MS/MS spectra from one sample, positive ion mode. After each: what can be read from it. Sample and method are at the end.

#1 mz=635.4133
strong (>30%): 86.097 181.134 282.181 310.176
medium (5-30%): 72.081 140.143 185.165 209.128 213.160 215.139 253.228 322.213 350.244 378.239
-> Low-mass fragments fit 140.143 C9H18N+, 86.097 C5H12N+, 72.081 C4H10N+. No formula scored well. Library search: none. Elutes at 4.6 min.

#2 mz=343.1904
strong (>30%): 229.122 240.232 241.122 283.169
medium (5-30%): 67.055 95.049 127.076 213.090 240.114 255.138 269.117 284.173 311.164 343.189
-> Low-mass fragments fit 127.076 C7H11O2+, 95.049 C6H7O+, 67.055 C5H7+. No formula scored well. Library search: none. Elutes at 4.6 min.

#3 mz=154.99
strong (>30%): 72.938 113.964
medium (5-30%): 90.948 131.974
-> Likely inorganic or metal-containing ion. Confidence 0.80. Elutes at 4.6 min.

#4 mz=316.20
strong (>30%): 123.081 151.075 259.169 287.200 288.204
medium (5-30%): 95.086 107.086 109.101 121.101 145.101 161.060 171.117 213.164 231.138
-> Best ion formula, uncertain: C20H27O3+. What was isolated is the M+1 isotope of that ion. Confidence 0.51. Elutes at 4.7 min.

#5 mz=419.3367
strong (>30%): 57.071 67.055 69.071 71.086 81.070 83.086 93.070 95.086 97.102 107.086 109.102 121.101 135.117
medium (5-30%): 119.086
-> Low-mass fragments fit 119.086 C9H11+, 109.102 C8H13+, 107.086 C8H11+, 97.102 C7H13+, 95.086 C7H11+, 93.070 C7H9+, 83.086 C6H11+, 81.070 C6H9+, 71.086 C5H11+, 69.071 C5H9+, 67.055 C5H7+, 57.071 C4H9+. No formula scored well. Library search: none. Elutes at 4.7 min.

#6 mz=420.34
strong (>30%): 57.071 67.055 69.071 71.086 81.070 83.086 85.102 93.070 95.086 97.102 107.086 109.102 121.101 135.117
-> Best ion formula, uncertain: C23H47O6+. What was isolated is the M+1 isotope of that ion. Confidence 0.66. Elutes at 4.7 min.

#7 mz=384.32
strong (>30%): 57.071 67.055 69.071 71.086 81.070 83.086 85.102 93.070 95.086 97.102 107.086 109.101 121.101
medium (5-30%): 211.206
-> Best ion formula, uncertain: C23H43O4+. What was isolated is the M+1 isotope of that ion. Confidence 0.70. Elutes at 4.7 min.

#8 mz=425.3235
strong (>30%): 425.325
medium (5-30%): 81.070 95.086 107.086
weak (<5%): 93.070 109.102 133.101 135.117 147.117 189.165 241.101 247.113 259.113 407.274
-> Low-mass fragments fit 109.102 C8H13+, 107.086 C8H11+, 95.086 C7H11+, 93.070 C7H9+, 81.070 C6H9+. No formula scored well. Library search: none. Elutes at 4.7 min.

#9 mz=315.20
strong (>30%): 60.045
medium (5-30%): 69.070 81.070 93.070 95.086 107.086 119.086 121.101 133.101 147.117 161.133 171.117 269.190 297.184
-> Low-mass fragments fit 107.086 C8H11+, 95.086 C7H11+, 93.070 C7H9+, 81.070 C6H9+, 69.070 C5H9+, 60.045 C2H6NO+. No formula scored well. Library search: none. Elutes at 4.7 min.

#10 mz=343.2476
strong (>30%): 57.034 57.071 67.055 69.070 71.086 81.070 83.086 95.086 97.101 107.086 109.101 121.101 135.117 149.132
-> Low-mass fragments fit 149.132 C11H17+, 109.101 C8H13+, 107.086 C8H11+, 97.101 C7H13+, 95.086 C7H11+, 83.086 C6H11+, 81.070 C6H9+, 71.086 C5H11+, 69.070 C5H9+, 67.055 C5H7+, 57.071 C4H9+, 57.034 C3H5O+. No formula scored well. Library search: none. Elutes at 4.7 min.

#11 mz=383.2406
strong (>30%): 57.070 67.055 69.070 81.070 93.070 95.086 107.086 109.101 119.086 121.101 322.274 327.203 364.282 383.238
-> Low-mass fragments fit 119.086 C9H11+, 109.101 C8H13+, 107.086 C8H11+, 95.086 C7H11+, 93.070 C7H9+, 81.070 C6H9+, 69.070 C5H9+, 67.055 C5H7+, 57.070 C4H9+. No formula scored well. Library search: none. Elutes at 4.7 min.

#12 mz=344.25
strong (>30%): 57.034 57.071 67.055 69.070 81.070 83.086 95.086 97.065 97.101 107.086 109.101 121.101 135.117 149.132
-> Best ion formula, uncertain: C19H35O5+. What was isolated is the M+1 isotope of that ion. Confidence 0.59. Elutes at 4.7 min.

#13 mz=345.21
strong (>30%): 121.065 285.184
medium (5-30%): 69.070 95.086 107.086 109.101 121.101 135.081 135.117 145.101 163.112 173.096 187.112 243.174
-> Low-mass fragments fit 145.101 C11H13+, 121.065 C8H9O+, 109.101 C8H13+, 107.086 C8H11+, 95.086 C7H11+, 69.070 C5H9+. No formula scored well. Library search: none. Elutes at 4.8 min.

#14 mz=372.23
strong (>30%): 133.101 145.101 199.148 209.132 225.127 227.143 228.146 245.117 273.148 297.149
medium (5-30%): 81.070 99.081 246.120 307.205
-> Low-mass fragments fit 145.101 C11H13+, 99.081 C6H11O+, 81.070 C6H9+. No formula scored well. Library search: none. Elutes at 4.8 min.

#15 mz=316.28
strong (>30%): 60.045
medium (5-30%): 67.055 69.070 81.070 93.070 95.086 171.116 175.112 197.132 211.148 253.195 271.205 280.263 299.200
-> Low-mass fragments fit 95.086 C7H11+, 93.070 C7H9+, 81.070 C6H9+, 69.070 C5H9+, 67.055 C5H7+, 60.045 C2H6NO+. No formula scored well. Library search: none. Elutes at 4.8 min.

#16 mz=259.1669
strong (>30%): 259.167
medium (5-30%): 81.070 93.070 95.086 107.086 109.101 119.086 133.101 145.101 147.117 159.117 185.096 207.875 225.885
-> Low-mass fragments fit 145.101 C11H13+, 119.086 C9H11+, 109.101 C8H13+, 107.086 C8H11+, 95.086 C7H11+, 93.070 C7H9+, 81.070 C6H9+. No formula scored well. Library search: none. Elutes at 4.8 min.

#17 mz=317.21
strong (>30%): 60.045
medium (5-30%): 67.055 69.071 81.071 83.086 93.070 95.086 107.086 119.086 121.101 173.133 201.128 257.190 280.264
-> Low-mass fragments fit 173.133 C13H17+, 119.086 C9H11+, 107.086 C8H11+, 95.086 C7H11+, 93.070 C7H9+, 83.086 C6H11+, 81.071 C6H9+, 69.071 C5H9+, 67.055 C5H7+, 60.045 C2H6NO+. No formula scored well. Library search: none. Elutes at 4.9 min.

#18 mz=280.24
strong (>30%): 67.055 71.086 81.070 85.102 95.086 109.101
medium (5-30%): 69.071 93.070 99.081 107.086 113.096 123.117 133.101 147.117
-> Low-mass fragments fit 113.096 C7H13O+, 109.101 C8H13+, 107.086 C8H11+, 99.081 C6H11O+, 95.086 C7H11+, 93.070 C7H9+, 85.102 C6H13+, 81.070 C6H9+, 71.086 C5H11+, 69.071 C5H9+, 67.055 C5H7+. No formula scored well. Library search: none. Elutes at 4.9 min.

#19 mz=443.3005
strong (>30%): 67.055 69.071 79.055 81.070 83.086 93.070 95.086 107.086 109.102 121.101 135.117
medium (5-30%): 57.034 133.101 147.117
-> Low-mass fragments fit 109.102 C8H13+, 107.086 C8H11+, 95.086 C7H11+, 93.070 C7H9+, 83.086 C6H11+, 81.070 C6H9+, 79.055 C6H7+, 69.071 C5H9+, 67.055 C5H7+, 57.034 C3H5O+. No formula scored well. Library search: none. Elutes at 4.9 min.

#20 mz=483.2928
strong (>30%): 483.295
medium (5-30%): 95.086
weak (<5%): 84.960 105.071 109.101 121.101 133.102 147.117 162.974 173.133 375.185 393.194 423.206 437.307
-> Low-mass fragments fit 173.133 C13H17+, 109.101 C8H13+, 105.071 C8H9+, 95.086 C7H11+. No formula scored well. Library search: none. Elutes at 4.9 min.

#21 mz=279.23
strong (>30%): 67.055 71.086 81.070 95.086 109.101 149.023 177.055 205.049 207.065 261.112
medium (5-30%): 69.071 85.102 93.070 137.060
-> Low-mass fragments fit 85.102 C6H13+, 71.086 C5H11+, 69.071 C5H9+, 67.055 C5H7+. No formula scored well. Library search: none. Elutes at 4.9 min.

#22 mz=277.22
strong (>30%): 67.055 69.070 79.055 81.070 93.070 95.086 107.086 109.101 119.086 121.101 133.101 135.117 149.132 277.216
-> Low-mass fragments fit 69.070 C5H9+, 67.055 C5H7+. No formula scored well. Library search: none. Elutes at 4.9 min.

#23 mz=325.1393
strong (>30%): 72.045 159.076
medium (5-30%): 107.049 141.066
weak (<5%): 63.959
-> Low-mass fragments fit 159.076 C6H11N2O3+, 141.066 C6H9N2O2+, 107.049 C7H7O+, 72.045 C3H6NO+. No formula scored well. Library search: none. Elutes at 4.9 min.

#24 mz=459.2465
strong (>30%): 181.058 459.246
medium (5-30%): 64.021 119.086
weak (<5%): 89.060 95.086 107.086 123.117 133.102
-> Low-mass fragments fit 119.086 C9H11+, 107.086 C8H11+, 95.086 C7H11+. No formula scored well. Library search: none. Elutes at 4.9 min.

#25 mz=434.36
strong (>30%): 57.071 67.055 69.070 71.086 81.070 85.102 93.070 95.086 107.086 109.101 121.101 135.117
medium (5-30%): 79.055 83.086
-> Low-mass fragments fit 109.101 C8H13+, 107.086 C8H11+, 95.086 C7H11+, 93.070 C7H9+, 85.102 C6H13+, 83.086 C6H11+, 81.070 C6H9+, 79.055 C6H7+, 71.086 C5H11+, 69.070 C5H9+, 67.055 C5H7+, 57.071 C4H9+. No formula scored well. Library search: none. Elutes at 4.9 min.

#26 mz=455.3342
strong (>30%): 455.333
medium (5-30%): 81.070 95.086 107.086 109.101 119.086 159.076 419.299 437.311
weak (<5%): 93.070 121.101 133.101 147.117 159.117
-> Low-mass fragments fit 159.117 C12H15+, 159.076 C6H11N2O3+, 119.086 C9H11+, 109.101 C8H13+, 107.086 C8H11+, 95.086 C7H11+, 93.070 C7H9+, 81.070 C6H9+. No formula scored well. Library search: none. Elutes at 4.9 min.

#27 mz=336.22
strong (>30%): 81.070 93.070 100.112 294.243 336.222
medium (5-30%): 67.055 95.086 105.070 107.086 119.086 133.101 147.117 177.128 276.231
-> Low-mass fragments fit 119.086 C9H11+, 107.086 C8H11+, 105.070 C8H9+, 100.112 C6H14N+, 95.086 C7H11+, 93.070 C7H9+, 81.070 C6H9+, 67.055 C5H7+. No formula scored well. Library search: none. Elutes at 4.9 min.

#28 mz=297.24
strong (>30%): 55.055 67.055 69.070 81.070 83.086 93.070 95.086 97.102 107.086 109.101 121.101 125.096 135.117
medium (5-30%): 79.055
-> Low-mass fragments fit 97.102 C7H13+, 95.086 C7H11+, 93.070 C7H9+, 83.086 C6H11+, 81.070 C6H9+, 79.055 C6H7+, 69.070 C5H9+, 67.055 C5H7+, 55.055 C4H7+. No formula scored well. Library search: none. Elutes at 4.9 min.

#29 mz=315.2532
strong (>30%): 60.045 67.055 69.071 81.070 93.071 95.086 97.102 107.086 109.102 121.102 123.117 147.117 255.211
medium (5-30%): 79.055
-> Low-mass fragments fit 109.102 C8H13+, 107.086 C8H11+, 97.102 C7H13+, 95.086 C7H11+, 93.071 C7H9+, 81.070 C6H9+, 79.055 C6H7+, 69.071 C5H9+, 67.055 C5H7+, 60.045 C2H6NO+. No formula scored well. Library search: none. Elutes at 5.0 min.

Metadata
Sample origin: Euphorbiaceae
Mass spectrometer: Q-Exactive Plus
Preparation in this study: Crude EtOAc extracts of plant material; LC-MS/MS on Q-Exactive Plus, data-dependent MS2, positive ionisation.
Setting: New Caledonia
Method: Q-Exactive Plus, ddMS2, positive mode
Extract: ethyl acetate
Material: plant crude extract
Study: New Caledonian Euphorbiaceae part2
